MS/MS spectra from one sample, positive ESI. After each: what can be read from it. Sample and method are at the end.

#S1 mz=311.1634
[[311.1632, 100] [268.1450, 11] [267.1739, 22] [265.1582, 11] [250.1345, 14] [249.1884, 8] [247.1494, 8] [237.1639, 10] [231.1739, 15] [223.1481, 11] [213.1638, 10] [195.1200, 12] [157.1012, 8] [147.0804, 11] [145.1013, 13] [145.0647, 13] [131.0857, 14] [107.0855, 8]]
Ion formula probably C20H23O3+. This scan alone may not settle the call. RT = 3.2 min.
Annotated peaks: 107.0855: C8H11+; 131.0857: C10H11+; 145.0647: C10H9O+; 145.1013: C11H13+; 147.0804: C10H11O+; 157.1012: C12H13+; 213.1638: C16H21+ (loss of C4H2O3); 223.1481: C17H19+ (loss of C3H4O3); 237.1639: C18H21+ (loss of C2H2O3); 247.1494: C19H19+ (loss of CH2O2 + H2O); 250.1345: C18H18O+•; 265.1582: C19H21O+ (loss of CH2O2); 267.1739: C19H23O+ (loss of CO2); 268.1450: C18H20O2+•; 311.1632: C20H23O3+ precursor

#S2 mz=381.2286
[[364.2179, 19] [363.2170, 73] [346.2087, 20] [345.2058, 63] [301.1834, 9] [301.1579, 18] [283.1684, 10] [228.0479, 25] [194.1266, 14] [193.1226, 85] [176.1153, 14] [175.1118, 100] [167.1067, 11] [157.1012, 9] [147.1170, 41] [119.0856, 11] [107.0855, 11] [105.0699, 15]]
C21H33O6+; most likely C21H32O6 as [M+H]+. No structure assigned. RT = 3.2 min.
Annotated peaks: 105.0699: C8H9+; 107.0855: C8H11+; 119.0856: C9H11+; 147.1170: C11H15+; 157.1012: C12H13+; 167.1067: C10H15O2+; 175.1118: C12H15O+; 193.1226: C12H17O2+; 283.1684: C19H23O2+ (loss of C2H10O4); 345.2058: C21H29O4+ (loss of 2 H2O); 363.2170: C21H31O5+ (loss of H2O)

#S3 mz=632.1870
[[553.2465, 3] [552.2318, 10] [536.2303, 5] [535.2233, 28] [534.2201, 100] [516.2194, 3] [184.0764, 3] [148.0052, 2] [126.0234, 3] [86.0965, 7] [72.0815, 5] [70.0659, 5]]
Mass differences fit SO3 to 552.2318. Low-mass fragments fit 86.0965 C5H12N+. Candidate ion formulas, none certain: C23H40NO15P2+ (91% of fragment height). RT = 3.2 min

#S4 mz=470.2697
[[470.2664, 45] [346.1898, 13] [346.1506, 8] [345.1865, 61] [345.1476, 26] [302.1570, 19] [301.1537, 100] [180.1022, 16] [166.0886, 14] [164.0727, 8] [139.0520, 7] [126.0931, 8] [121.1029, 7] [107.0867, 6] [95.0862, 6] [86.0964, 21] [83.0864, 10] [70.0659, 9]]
Low-mass fragments fit 107.0867 C8H11+, 95.0862 C7H11+, 86.0964 C5H12N+, 83.0864 C6H11+, 70.0659 C4H8N+. RT = 3.2 min

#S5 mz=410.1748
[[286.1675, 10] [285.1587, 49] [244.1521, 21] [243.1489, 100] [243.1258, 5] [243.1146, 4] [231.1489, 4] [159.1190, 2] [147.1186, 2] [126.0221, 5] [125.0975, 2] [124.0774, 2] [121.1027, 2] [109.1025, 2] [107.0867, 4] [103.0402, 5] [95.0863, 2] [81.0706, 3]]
Ion formula probably C19H28N3O5S+. RT = 3.2 min.
Annotated peaks: 103.0402: C4H7O3+; 126.0221: C2H8NO3S+; 243.1489: C15H19N2O+; 285.1587: C17H21N2O2+

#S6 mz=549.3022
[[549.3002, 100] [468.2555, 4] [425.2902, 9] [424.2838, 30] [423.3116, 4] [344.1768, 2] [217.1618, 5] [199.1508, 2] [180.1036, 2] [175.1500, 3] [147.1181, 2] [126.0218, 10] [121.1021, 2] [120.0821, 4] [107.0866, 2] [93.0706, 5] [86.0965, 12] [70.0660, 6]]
Low-mass fragments fit 121.1021 C9H13+, 107.0866 C8H11+, 93.0706 C7H9+, 86.0965 C5H12N+, 70.0660 C4H8N+. Commonly read as 86.0965 (leucine or isoleucine immonium), 70.0660 (proline immonium), though other structures fit. RT = 3.2 min

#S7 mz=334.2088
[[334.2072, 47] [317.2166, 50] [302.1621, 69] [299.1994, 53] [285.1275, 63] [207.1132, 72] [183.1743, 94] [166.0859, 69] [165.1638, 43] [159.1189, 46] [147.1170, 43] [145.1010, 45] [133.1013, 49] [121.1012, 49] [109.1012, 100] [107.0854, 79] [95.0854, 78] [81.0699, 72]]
Ion formula C20H29O4+; adduct and structure open. The selected precursor is its M+1 isotope peak. RT = 3.2 min

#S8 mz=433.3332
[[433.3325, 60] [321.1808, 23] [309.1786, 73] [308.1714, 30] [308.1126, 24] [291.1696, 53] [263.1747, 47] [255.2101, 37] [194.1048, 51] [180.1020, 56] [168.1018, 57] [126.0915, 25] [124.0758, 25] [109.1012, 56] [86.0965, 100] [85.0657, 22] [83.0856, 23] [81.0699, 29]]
Low-mass fragments fit 109.1012 C8H13+, 86.0965 C5H12N+, 85.0657 C5H9O+, 83.0856 C6H11+, 81.0699 C6H9+. Commonly read as 86.0965 (leucine or isoleucine immonium), though other structures fit. RT = 3.2 min

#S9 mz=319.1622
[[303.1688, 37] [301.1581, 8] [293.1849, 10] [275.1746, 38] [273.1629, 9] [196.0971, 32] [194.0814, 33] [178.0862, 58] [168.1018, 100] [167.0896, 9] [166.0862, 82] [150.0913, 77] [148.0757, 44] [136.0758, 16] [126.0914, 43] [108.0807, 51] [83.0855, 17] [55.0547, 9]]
C17H23N2O4+; most likely C17H22N2O4 as [M+H]+. No structure assigned. RT = 3.2 min.
Annotated peaks: 55.0547: C4H7+; 83.0855: C6H11+; 108.0807: C7H10N+; 126.0914: C7H12NO+; 136.0758: C8H10NO+; 148.0757: C9H10NO+; 150.0913: C9H12NO+; 166.0862: C9H12NO2+; 168.1018: C9H14NO2+; 178.0862: C10H12NO2+; 194.0814: C10H12NO3+; 196.0971: C10H14NO3+; 275.1746: C16H23N2O2+ (loss of CO2)

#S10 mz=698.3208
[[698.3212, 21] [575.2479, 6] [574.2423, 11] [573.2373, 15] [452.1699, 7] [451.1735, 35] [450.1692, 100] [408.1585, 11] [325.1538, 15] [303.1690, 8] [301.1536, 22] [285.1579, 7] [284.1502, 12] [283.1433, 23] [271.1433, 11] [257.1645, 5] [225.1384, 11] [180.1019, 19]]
C35H48N5O8S+; most likely C35H47N5O8S as [M+H]+. No structure assigned. Likely class: Tetrapyrroles and derivatives. RT = 3.2 min.
Annotated peaks: 180.1019: C10H14NO2+; 257.1645: C16H21N2O+; 452.1699: C25H26NO7+; 573.2373: C28H37N4O7S+; 574.2423: C33H36NO8+; 698.3212: C35H48N5O8S+ precursor

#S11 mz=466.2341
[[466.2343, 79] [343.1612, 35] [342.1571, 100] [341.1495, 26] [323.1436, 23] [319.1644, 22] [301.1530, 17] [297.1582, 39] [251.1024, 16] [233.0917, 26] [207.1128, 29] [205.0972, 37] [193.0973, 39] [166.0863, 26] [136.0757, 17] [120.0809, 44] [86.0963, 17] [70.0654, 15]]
Low-mass fragments fit 120.0809 C8H10N+, 86.0963 C5H12N+, 70.0654 C4H8N+. Commonly read as 120.0809 (phenylalanine immonium), 86.0963 (leucine or isoleucine immonium), though other structures fit. RT = 3.2 min

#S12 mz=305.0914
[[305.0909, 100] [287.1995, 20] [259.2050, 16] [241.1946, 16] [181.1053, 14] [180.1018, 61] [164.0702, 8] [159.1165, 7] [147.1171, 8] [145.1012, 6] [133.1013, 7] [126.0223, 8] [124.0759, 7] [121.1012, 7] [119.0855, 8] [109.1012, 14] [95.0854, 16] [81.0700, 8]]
Low-mass fragments fit 159.1165 C12H15+, 121.1012 C9H13+, 119.0855 C9H11+, 109.1012 C8H13+, 95.0854 C7H11+, 81.0700 C6H9+. RT = 3.2 min

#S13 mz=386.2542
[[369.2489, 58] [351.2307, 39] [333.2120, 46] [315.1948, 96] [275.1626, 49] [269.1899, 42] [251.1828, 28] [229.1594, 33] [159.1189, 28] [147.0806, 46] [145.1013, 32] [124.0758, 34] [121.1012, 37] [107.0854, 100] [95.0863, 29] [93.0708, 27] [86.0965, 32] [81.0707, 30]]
Ion formula probably C20H36NO6+. RT = 3.2 min.
Annotated peaks: 81.0707: C6H9+; 93.0708: C7H9+; 95.0863: C7H11+; 107.0854: C8H11+; 121.1012: C9H13+; 145.1013: C11H13+; 147.0806: C10H11O+; 269.1899: C19H25O+; 275.1626: C17H23O3+; 315.1948: C20H27O3+ (loss of H9NO3); 369.2489: C20H35NO5+•

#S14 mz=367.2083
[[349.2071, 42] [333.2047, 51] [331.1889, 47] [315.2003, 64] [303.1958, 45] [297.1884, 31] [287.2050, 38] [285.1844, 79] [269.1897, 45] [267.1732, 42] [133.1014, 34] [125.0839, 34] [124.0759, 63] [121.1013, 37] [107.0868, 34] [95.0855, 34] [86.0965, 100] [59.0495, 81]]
Mass differences fit 2 H2O to 331.1889. Low-mass fragments fit 133.1014 C10H13+, 121.1013 C9H13+, 107.0868 C8H11+, 95.0855 C7H11+, 86.0965 C5H12N+, 59.0495 C3H7O+. Commonly read as 86.0965 (leucine or isoleucine immonium), though other structures fit. RT = 3.2 min

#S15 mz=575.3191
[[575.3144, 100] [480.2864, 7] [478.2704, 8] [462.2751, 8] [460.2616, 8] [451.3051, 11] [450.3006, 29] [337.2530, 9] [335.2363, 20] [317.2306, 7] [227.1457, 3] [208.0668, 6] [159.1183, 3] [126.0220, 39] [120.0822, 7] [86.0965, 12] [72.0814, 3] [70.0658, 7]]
Low-mass fragments fit 86.0965 C5H12N+, 72.0814 C4H10N+, 70.0658 C4H8N+. Commonly read as 70.0658 (proline immonium), though other structures fit. RT = 3.2 min

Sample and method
Sample origin: Mus musculus
Instrument: Q-Exactive
Preparation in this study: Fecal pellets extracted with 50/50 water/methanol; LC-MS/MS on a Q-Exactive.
Material: feces
Latitude and longitude as deposited: 32.84 N, 117.26 W
Genotype: LDLR knockout
Cage: 1
Treatment: intermittent hypoxia (IHH)
Medium: high-fat diet
Extract: 50/50 water/methanol
Time: collection 15
Dose: 8 weeks
Setting: In chamber
Study: Mouse Fecal Metabolites
